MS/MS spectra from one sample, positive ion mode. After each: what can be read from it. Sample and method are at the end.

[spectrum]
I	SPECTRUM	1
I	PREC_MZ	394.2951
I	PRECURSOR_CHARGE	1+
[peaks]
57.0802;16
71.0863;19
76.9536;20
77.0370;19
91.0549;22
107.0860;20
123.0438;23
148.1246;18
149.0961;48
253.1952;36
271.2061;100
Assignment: Tentative composition C23H40NO4+. Much of the strong signal is not assigned to this ion. It comes off at 6.2 min.

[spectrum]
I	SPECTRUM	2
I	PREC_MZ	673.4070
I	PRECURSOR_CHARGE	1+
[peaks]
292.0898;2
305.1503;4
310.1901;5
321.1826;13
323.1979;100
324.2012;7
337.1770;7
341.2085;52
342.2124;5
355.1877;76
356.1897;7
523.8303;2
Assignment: Likely formula C40H58O7 ([M+Na]+, ion C40H58NaO7+). Confidence 0.73. It comes off at 6.2 min.
Assigned peaks: 321.1826 C20H26NaO2+; 323.1979 C20H28NaO2+; 337.1770 C20H26NaO3+; 341.2085 C20H30NaO3+; 355.1877 C20H28NaO4+

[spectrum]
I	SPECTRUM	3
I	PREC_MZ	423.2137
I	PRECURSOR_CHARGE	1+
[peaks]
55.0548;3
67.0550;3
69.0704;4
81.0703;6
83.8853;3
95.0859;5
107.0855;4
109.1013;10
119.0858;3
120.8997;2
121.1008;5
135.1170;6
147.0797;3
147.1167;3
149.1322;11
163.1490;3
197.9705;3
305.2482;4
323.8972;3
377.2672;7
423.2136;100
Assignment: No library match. No confident formula. Fragments with one fitting formula: 149.1322 C11H17+, 147.1167 C11H15+, 135.1170 C10H15+, 121.1008 C9H13+, 119.0858 C9H11+, 109.1013 C8H13+, 107.0855 C8H11+, 95.0859 C7H11+, 81.0703 C6H9+, 69.0704 C5H9+, 55.0548 C4H7+. It comes off at 6.2 min.

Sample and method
Mass spectrometer: Q Exactive
Study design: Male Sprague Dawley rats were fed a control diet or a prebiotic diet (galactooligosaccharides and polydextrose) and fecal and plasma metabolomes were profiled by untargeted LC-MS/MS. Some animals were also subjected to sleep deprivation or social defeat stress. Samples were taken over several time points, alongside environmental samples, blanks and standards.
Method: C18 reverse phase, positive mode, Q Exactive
Run type: blank
Data set: ONR Primary - Stool and Plasma
